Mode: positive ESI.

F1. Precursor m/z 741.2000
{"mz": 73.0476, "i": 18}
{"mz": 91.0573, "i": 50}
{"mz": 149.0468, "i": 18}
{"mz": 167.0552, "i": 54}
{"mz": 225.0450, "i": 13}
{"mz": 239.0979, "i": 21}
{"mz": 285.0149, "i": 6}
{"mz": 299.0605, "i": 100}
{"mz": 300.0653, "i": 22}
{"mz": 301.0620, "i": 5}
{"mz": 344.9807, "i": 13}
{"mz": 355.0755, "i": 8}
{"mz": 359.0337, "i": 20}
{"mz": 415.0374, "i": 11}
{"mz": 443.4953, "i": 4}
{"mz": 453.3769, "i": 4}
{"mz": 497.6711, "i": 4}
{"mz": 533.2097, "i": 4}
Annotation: Reads as siloxane background ion. Eluted at 5.7 min.

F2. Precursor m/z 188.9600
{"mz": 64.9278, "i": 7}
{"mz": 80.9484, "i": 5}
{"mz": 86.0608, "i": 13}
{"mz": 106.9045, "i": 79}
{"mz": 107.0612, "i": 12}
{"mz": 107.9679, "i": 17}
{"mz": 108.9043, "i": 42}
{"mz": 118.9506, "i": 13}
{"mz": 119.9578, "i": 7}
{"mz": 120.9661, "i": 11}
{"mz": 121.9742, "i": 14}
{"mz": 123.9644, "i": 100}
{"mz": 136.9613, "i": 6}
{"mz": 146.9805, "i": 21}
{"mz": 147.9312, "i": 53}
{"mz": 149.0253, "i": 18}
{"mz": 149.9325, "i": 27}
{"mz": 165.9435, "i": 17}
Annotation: Reads as inorganic or metal-containing ion. Eluted at 5.8 min.

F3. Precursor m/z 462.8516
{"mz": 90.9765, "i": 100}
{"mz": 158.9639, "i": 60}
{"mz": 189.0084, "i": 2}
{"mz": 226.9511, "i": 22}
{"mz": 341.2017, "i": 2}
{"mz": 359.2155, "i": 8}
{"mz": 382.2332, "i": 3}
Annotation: Reads as salt cluster ion (C4H8O10Cl2Na6K+). Eluted at 5.9 min.

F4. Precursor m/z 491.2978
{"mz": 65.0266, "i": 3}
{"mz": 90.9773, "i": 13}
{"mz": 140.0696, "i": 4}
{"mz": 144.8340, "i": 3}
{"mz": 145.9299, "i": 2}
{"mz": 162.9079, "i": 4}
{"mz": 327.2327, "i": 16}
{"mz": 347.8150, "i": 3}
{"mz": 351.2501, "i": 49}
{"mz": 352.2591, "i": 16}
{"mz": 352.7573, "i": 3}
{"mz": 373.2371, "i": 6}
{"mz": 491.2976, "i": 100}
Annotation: Ion C26H44NaO7+, likely [M+Na]+ of C26H44O7; structure open. Another ion of the same compound would help confirm this. Eluted at 5.5 min.
Fragment ions: 90.9773: C3NaO2+ | 327.2327: C20H32NaO2+ | 491.2976: precursor

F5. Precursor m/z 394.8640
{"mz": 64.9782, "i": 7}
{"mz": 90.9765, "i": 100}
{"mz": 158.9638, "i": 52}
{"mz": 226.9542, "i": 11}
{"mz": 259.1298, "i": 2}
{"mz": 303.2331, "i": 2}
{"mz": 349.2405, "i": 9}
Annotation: Reads as inorganic or metal-containing ion. Eluted at 6.8 min.

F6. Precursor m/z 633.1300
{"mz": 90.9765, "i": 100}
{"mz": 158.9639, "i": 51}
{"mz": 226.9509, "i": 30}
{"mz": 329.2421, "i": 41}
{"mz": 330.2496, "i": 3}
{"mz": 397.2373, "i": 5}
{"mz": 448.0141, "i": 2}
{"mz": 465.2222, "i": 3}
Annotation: Reads as inorganic or metal-containing ion. Eluted at 5.9 min.

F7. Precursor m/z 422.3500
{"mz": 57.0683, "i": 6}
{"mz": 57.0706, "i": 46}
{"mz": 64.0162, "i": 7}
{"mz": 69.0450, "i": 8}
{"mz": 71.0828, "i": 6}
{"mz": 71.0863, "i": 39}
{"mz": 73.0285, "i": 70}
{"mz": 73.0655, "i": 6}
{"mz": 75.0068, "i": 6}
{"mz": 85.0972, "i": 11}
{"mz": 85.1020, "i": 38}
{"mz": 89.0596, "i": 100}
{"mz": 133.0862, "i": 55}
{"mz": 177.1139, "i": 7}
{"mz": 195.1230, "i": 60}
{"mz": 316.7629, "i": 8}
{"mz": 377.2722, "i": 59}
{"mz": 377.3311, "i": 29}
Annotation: Ion C22H48NO6+, likely [M+NH4]+ of C22H44O6; structure open. This scan alone may not settle the call. Eluted at 5.7 min.
Fragment ions: 57.0683: C4H9+ | 57.0706: C4H9+ | 71.0863: C5H11+ | 73.0285: C3H5O2+ | 73.0655: C4H9O+ | 75.0068: C2H3O3+ | 85.1020: C6H13+ | 195.1230: C8H19O5+

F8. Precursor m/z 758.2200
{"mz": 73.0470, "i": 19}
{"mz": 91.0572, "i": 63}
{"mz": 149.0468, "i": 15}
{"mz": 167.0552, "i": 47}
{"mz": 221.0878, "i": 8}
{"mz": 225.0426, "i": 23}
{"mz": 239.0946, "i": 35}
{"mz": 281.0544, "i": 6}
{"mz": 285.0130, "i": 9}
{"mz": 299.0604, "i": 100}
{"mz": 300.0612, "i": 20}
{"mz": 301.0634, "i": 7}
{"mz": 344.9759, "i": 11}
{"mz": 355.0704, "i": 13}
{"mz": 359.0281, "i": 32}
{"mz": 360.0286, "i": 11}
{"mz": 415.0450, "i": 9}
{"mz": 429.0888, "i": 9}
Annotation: Reads as siloxane background ion. Eluted at 7.6 min.

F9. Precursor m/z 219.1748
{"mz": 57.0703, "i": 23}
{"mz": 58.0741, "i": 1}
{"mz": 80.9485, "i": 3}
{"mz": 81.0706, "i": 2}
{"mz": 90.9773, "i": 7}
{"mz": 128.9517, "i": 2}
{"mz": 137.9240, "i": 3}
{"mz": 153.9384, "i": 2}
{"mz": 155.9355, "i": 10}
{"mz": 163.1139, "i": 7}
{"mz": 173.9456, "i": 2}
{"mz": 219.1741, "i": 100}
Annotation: The ion is C15H23O+. This scan alone may not settle the call. Eluted at 5.2 min.

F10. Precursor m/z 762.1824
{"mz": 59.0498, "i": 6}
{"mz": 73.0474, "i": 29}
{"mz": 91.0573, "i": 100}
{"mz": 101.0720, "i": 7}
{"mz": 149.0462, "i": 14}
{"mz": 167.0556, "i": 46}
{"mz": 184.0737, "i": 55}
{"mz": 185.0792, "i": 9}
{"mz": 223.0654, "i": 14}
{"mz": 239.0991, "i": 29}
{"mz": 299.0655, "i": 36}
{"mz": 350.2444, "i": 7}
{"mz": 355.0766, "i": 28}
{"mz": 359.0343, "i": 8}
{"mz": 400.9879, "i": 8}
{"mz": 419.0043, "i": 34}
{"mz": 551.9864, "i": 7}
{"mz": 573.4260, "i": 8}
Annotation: Reads as siloxane background ion. Eluted at 5.7 min.

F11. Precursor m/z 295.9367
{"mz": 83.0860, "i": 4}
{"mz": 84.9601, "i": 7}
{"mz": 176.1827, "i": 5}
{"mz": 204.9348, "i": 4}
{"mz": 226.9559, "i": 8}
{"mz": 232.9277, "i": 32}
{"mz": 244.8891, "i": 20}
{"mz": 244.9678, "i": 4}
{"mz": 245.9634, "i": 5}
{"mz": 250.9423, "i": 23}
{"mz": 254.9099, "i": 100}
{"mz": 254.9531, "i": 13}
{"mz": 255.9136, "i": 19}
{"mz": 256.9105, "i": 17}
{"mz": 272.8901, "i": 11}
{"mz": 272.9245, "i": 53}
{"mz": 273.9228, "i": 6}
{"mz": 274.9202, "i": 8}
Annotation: Reads as inorganic or metal-containing ion. Eluted at 8.9 min.

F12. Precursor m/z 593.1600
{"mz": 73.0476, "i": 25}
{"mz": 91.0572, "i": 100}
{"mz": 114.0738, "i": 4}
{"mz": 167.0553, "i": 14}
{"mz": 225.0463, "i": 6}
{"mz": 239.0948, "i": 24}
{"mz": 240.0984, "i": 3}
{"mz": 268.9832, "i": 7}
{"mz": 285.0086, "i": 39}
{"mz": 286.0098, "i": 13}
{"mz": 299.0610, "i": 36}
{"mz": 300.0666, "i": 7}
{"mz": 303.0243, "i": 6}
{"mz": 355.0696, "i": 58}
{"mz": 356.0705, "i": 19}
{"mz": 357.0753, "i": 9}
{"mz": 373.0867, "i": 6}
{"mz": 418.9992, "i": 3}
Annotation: Reads as siloxane background ion. Eluted at 5.6 min.

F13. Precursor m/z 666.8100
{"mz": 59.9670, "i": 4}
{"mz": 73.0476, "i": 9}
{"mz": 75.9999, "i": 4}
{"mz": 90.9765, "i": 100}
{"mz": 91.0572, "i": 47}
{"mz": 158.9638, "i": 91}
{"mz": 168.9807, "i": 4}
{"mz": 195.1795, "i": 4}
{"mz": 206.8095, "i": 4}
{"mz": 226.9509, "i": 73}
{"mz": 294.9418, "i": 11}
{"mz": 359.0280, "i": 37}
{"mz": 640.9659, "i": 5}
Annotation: Reads as inorganic or metal-containing ion. Eluted at 5.9 min.

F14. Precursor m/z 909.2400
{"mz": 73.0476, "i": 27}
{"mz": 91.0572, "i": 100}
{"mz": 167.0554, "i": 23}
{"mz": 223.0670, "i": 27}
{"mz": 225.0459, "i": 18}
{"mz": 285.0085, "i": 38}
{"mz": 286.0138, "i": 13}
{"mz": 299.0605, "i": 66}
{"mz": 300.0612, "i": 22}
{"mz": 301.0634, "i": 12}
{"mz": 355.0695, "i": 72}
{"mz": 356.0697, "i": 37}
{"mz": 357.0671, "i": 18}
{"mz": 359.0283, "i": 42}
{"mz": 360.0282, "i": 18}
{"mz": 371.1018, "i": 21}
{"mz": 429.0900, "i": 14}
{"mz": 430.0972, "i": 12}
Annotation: Reads as siloxane background ion. Eluted at 6.6 min.

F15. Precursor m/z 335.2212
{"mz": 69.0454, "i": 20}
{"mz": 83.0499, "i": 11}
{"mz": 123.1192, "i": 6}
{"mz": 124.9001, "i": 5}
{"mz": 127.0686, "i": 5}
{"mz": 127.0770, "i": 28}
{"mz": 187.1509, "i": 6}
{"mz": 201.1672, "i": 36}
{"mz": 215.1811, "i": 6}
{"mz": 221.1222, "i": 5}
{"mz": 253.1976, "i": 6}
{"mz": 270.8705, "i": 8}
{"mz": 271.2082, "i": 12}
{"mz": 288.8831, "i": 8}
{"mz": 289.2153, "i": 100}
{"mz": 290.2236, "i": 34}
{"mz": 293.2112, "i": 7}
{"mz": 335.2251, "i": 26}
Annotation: Best ion formula, uncertain: C18H32NaO4+. This scan alone may not settle the call. Eluted at 5.2 min.
Fragment ions: 83.0499: C5H7O+ | 127.0770: C7H11O2+ | 215.1811: C16H23+ | 289.2153: C17H30NaO2+

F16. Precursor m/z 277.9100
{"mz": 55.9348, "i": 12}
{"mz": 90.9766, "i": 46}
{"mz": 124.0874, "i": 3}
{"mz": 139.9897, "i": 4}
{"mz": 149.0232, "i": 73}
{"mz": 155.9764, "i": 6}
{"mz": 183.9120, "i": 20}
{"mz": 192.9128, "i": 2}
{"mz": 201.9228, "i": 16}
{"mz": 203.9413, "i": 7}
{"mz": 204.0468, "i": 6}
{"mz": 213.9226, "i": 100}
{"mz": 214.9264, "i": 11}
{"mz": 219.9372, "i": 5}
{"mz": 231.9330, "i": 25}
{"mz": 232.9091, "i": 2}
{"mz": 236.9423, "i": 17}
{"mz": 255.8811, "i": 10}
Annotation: Reads as inorganic or metal-containing ion. Eluted at 7.7 min.

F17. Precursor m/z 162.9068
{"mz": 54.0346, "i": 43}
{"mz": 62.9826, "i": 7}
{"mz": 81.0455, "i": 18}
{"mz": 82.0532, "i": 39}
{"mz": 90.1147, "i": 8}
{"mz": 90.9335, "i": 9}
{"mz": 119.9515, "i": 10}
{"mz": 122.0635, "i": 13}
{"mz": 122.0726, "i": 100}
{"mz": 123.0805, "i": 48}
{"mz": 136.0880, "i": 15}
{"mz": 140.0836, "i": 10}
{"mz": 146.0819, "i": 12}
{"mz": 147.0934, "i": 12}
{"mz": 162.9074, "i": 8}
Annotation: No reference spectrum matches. No formula scored well. Eluted at 6.0 min.

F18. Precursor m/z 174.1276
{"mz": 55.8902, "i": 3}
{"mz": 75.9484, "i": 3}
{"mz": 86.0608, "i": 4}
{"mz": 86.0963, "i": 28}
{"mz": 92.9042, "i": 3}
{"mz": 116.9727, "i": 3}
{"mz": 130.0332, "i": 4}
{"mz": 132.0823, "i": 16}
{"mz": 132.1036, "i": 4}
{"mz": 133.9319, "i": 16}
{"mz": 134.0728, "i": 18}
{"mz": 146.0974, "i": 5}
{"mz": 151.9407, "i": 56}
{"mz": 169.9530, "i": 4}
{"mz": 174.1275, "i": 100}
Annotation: Best ion formula, uncertain: C12H16N+. Eluted at 5.5 min.

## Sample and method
Mass spectrometer: Q Exactive
Preparation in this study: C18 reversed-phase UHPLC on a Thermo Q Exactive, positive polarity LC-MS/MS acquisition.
Method: C18 RP-UHPLC, positive mode, Q Exactive
Run type: pooled QC
Data set: ONR HumanStudy
